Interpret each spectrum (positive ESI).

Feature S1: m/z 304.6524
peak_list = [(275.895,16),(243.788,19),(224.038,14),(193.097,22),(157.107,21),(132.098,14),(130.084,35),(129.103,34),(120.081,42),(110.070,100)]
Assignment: No formula scored well. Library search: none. RT = 3.0 min

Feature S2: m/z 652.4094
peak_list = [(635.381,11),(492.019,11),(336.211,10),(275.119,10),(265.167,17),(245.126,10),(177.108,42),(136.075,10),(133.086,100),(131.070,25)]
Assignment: [M+NH4]+ of C28H58O15, probably HO-PEG14-OH, OCCOCCOCCOCCOCCOCCOCCOCCOCCOCCOCCOCCOCCOCCO. Class: Organooxygen compounds. (p = 0.85). RT = 3.4 min.
Annotated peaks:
- 131.070: C6H11O3+
- 133.086: C6H13O3+ (piece *CCOCCOCCO)
- 265.167: C15H23NO3+•
- 635.381: C28H59O15+ (loss of NH3)
Ranked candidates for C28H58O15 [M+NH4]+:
- 0.85 HO-PEG14-OH, OCCOCCOCCOCCOCCOCCOCCOCCOCCOCCOCCOCCOCCOCCO
- 0.15 other

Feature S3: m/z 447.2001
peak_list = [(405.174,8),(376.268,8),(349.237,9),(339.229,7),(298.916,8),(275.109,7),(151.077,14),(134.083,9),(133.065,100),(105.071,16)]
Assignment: Tentative composition C24H31O8+. (p = 0.85). RT = 5.2 min.
Annotated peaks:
- 105.071: C8H9+
- 133.065: C9H9O+

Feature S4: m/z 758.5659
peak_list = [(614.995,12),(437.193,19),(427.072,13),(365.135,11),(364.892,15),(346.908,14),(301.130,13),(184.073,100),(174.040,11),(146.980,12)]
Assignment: Probably PC 34:2, C42H80NO8P, as [M+H]+. This scan alone may not settle the call. (p = 0.89). RT = 5.5 min.
Annotated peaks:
- 174.040: C6H8NO5+
- 301.130: C17H19NO4+•
- 365.135: C15H26O8P+

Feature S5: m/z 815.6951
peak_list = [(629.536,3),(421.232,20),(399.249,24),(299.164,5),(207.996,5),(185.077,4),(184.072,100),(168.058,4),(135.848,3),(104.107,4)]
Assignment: Probably SM 42:1;O2, C47H95N2O6P, as [M+H]+. (p = 0.74). RT = 6.4 min.
Annotated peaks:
- 299.164: C19H23O3+

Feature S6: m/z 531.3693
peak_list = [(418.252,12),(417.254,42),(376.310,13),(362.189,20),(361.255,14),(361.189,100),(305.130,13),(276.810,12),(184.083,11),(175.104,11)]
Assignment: Tentative composition C33H47N4O2+. Another ion of the same compound would help confirm this. (p = 0.67). RT = 9.0 min.
Annotated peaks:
- 305.130: C19H17N2O2+
- 361.189: C23H25N2O2+
- 417.254: C27H33N2O2+

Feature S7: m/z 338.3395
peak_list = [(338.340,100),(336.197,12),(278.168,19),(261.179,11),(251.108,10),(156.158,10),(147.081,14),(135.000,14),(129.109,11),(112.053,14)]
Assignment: Tentative composition C22H44NO+. This scan alone may not settle the call. RT = 9.5 min

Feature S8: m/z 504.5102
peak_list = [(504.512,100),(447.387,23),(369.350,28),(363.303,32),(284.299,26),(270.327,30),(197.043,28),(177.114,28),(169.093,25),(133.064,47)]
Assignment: Tentative composition C32H67NNaO+. Another ion of the same compound would help confirm this. Much of the strong signal is not assigned to this ion. RT = 9.9 min

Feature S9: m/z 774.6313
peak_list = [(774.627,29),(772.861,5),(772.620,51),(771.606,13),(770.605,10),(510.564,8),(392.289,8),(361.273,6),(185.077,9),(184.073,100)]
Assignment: No formula scored well. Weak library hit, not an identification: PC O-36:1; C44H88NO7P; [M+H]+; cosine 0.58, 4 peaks. RT = 10.0 min

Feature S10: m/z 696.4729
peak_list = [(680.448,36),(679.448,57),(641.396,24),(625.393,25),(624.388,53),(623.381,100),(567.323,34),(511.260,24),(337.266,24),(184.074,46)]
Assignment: Tentative composition C37H72KNO6P+. Another ion of the same compound would help confirm this. RT = 10.0 min

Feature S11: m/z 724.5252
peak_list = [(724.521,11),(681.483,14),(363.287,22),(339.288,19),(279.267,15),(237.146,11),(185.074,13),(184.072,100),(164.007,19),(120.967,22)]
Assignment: Tentative composition C41H75NO7P+. (p = 0.57). RT = 10.0 min.
Annotated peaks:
- 279.267: C19H35O+
- 339.288: C21H39O3+
- 363.287: C23H39O3+
- 681.483: C39H70O7P+ (loss of C2H5N)
- 724.521: C41H75NO7P+ (precursor)

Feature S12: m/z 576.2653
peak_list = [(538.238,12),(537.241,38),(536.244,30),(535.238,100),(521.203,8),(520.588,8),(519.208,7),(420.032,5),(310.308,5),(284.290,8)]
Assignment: Tentative composition C26H42NO13+. (p = 0.57). RT = 10.0 min.
Annotated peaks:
- 519.208: C23H35O13+ (loss of C3H7N)
- 535.238: C24H39O13+ (loss of C2H3N)
- 537.241: C23H39NO13+•

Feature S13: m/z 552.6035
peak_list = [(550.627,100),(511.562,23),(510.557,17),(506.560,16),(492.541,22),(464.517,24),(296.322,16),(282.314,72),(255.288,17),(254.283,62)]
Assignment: Precursor loses C3H6 to 510.557, C2H6O to 506.560. No formula scored well. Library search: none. RT = 10.1 min

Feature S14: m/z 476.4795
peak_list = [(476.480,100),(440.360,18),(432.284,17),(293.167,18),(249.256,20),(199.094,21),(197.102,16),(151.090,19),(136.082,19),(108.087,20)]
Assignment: Tentative composition C30H63NNaO+. Another ion of the same compound would help confirm this. Much of the strong signal is not assigned to this ion. RT = 10.4 min

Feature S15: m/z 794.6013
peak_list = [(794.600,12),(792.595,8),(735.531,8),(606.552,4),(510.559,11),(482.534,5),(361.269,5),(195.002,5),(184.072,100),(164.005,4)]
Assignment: A weak lead: PC O-38:5, C46H84NO7P, [M+H]+. (p = 0.57). RT = 10.6 min.
Annotated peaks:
- 510.559: C34H72NO+
- 735.531: C43H76O7P+ (loss of C3H9N)

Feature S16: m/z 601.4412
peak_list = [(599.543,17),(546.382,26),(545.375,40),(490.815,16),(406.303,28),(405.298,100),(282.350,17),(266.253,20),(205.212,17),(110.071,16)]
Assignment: Precursor loses C4H8 to 545.375. No formula scored well. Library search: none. RT = 10.7 min

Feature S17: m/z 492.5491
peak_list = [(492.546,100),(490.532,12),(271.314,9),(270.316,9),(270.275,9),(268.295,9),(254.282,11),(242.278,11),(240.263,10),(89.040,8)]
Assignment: Tentative composition C34H70N+. RT = 11.2 min

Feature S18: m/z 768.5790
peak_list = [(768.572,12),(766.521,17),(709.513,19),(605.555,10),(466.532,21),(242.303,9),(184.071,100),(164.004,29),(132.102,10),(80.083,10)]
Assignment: Fragments with one fitting formula: 132.102 C6H14NO2+. No formula scored well. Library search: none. RT = 11.3 min

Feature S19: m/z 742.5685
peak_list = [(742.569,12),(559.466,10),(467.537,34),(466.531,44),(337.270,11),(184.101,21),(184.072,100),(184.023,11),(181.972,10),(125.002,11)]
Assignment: Tentative composition C40H82NNaO7P+. Another ion of the same compound would help confirm this. (p = 0.82). RT = 11.5 min.
Annotated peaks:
- 337.270: C19H38NaO3+
- 466.531: C32H68N+
- 742.569: C40H82NNaO7P+ (precursor)

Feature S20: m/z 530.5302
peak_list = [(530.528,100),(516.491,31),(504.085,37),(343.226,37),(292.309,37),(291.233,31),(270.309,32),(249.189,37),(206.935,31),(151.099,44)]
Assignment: Tentative composition C36H68NO+. Much of the strong signal is not assigned to this ion. RT = 12.0 min

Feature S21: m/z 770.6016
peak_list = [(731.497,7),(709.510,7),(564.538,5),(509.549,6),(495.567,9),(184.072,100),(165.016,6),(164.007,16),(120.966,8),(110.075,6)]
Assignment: A weak lead: PC O-36:3, C44H84NO7P, [M+H]+. (p = 0.57). RT = 12.2 min

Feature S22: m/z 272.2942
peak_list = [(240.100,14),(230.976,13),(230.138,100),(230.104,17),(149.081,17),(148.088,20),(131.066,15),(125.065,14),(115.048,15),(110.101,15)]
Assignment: No formula scored well. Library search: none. RT = 12.4 min

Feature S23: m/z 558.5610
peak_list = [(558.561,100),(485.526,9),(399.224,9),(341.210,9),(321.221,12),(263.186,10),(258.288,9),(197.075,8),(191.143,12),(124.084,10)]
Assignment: Tentative composition C38H72NO+. RT = 13.0 min

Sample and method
Study organism: Pseudomonas aeruginosa group
MS platform: maXis
Study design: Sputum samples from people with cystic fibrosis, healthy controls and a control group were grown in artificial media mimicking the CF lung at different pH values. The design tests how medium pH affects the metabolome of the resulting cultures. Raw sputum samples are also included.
Run details: material: sputum (uncultured)
Title: WinCF pH Experiments
Tags: cystic fibrosis
Repository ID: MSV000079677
